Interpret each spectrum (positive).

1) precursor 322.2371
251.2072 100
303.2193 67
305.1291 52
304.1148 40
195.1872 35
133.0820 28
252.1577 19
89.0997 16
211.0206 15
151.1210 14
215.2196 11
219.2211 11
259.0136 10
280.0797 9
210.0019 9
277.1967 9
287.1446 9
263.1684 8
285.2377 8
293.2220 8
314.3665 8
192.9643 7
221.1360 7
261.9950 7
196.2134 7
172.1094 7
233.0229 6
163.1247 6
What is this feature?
Best ion formula, uncertain: C19H32NO3+. RT = 311 s

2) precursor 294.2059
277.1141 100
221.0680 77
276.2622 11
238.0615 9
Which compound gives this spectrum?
Best ion formula, uncertain: C17H28NO3+. A better scan would help confirm this. Much of the strong signal is not assigned to this ion. RT = 326 s

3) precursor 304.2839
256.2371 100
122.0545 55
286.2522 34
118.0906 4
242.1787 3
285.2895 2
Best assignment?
Best ion formula, uncertain: C17H38NO3+. A better scan would help confirm this. RT = 372 s

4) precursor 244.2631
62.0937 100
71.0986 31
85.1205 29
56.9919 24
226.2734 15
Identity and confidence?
Best ion formula, uncertain: C15H34NO+. A better scan would help confirm this. Much of the strong signal is not assigned to this ion. RT = 348 s

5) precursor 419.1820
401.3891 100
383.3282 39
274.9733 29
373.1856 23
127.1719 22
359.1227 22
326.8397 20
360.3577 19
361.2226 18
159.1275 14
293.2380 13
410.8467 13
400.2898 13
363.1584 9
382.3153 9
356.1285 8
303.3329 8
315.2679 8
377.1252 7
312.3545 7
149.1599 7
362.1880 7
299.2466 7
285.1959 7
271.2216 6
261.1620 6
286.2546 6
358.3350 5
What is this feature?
Best ion formula, uncertain: C24H28NaO5+. This ion alone may not settle the call. Much of the strong signal is not assigned to this ion. RT = 357 s

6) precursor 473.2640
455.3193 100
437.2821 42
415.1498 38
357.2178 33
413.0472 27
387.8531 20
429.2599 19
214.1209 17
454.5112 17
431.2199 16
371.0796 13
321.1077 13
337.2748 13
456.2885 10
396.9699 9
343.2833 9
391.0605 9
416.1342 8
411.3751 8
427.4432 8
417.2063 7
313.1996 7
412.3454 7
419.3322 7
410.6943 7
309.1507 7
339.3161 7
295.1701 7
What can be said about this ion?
Best ion formula, uncertain: C26H37N2O6+. A better scan would help confirm this. Much of the strong signal is not assigned to this ion. RT = 333 s

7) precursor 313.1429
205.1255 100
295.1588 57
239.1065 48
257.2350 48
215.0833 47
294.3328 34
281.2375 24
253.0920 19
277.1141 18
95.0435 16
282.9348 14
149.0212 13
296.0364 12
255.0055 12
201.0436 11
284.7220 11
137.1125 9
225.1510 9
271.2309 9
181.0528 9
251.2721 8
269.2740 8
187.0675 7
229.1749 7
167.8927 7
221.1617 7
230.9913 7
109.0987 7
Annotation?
Best ion formula, uncertain: C19H21O4+. A better scan would help confirm this. Much of the strong signal is not assigned to this ion. RT = 343 s

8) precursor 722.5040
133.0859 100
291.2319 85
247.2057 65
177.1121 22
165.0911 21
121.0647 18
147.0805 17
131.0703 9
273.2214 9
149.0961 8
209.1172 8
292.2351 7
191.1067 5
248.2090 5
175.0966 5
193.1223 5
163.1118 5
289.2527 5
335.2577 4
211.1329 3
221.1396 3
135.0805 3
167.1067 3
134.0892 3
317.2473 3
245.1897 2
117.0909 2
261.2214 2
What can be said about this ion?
[M+NH4]+ of C37H68O12; a weak lead is CCCCCCCCCc1ccc(OCCOCCOCCOCCOCCOCCOCCOCCOCCOCCOCCO)cc1 or something close to it. Class: Phenol ethers. Confidence 0.53. RT = 374 s.
Peaks:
  291.2319 C19H31O2+
  289.2527 C20H33O+
  273.2214 C19H29O+
  247.2057 C17H27O+
  209.1172 C12H17O3+
  193.1223 C12H17O2+
  191.1067 C12H15O2+
  177.1121 C8H17O4+
  175.0966 C8H15O4+
  165.0911 C10H13O2+
  163.1118 C11H15O+
  149.0961 C10H13O+
  147.0805 C10H11O+
  133.0859 C6H13O3+
  131.0703 C6H11O3+
  121.0647 C8H9O+
Ranked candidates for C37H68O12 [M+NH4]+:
  CCCCCCCCCc1ccc(OCCOCCOCCOCCOCCOCCOCCOCCOCCOCCOCCO)cc1, p=39%
  CCCCCCC(C)(C)c1ccc(OCCOCCOCCOCCOCCOCCOCCOCCOCCOCCOCCO)cc1, p=5%
  CCC(C)CCC(CC)c1ccc(OCCOCCOCCOCCOCCOCCOCCOCCOCCOCCOCCO)cc1, p=5%
  CCCCCC(C)(CC)c1ccc(OCCOCCOCCOCCOCCOCCOCCOCCOCCOCCOCCO)cc1, p=4%
  other, p=47%

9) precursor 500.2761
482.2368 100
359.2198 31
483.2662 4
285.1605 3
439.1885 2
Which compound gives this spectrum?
Ion formula C25H43NO7P+; adduct and structure open. A better scan would help confirm this. Much of the strong signal is not assigned to this ion. RT = 367 s

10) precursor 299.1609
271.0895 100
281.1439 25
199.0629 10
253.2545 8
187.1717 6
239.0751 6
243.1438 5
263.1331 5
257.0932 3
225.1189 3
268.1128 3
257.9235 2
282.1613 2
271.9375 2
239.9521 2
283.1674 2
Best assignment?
Best ion formula, uncertain: C17H24NaO3+. This ion alone may not settle the call. Much of the strong signal is not assigned to this ion. RT = 309 s

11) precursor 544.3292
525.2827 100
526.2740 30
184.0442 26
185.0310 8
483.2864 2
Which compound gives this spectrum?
Ion formula C28H49NO7P+; adduct and structure open. What was isolated is the M+2 isotope of that ion. RT = 355 s

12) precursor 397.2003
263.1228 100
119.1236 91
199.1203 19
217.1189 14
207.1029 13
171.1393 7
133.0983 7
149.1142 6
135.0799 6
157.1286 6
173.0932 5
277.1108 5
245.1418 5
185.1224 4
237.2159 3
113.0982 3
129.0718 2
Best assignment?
Best ion formula, uncertain: C24H29O5+. A better scan would help confirm this. Much of the strong signal is not assigned to this ion. RT = 346 s

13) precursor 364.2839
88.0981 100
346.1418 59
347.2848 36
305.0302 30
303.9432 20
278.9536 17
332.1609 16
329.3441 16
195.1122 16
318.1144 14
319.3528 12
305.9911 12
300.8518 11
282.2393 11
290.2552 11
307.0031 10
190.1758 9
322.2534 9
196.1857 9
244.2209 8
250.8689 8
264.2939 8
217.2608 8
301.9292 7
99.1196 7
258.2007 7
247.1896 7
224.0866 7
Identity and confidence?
Ion formula C22H38NO3+; adduct and structure open. A better scan would help confirm this. Much of the strong signal is not assigned to this ion. RT = 308 s

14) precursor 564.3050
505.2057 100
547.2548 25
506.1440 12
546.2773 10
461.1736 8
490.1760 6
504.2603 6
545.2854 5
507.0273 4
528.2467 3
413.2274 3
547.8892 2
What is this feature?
Ion formula C28H48NNaO7P+; adduct and structure open. A better scan would help confirm this. Much of the strong signal is not assigned to this ion. RT = 364 s

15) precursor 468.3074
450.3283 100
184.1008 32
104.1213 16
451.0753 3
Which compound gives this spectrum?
Ion formula C22H47NO7P+; adduct and structure open. A better scan would help confirm this. Much of the strong signal is not assigned to this ion. RT = 366 s

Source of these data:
Species: Homo sapiens
Preparation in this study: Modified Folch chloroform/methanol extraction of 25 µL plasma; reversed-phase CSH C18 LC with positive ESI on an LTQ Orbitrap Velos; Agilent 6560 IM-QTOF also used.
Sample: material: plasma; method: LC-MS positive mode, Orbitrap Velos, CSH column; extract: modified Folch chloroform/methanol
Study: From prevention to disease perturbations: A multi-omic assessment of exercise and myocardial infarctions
